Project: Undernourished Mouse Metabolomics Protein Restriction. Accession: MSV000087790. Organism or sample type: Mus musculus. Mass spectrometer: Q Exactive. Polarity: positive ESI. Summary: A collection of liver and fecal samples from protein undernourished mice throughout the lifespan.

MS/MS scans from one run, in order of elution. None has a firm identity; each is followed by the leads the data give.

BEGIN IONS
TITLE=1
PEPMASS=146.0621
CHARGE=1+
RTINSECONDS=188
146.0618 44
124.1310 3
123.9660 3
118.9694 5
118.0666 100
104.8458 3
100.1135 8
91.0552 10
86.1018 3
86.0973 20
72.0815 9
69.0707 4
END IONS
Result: Mass differences fit CO to 118.0666. By mass alone: 72.0815 C4H10N+.

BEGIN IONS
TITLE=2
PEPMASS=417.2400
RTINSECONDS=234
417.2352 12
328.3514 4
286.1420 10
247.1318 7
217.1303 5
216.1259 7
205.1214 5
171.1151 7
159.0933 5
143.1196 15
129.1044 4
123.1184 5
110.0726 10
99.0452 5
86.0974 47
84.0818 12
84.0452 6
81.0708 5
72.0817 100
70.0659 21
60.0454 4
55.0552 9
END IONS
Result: By mass alone: 84.0452 C4H6NO+, 70.0659 C4H8N+.

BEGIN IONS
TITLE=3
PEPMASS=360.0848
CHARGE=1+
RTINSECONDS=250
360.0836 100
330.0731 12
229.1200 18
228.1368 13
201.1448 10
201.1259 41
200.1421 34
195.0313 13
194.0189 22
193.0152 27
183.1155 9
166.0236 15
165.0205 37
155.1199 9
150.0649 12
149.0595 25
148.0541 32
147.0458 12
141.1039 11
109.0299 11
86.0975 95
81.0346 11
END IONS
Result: Mass differences fit CH2O to 330.0731.
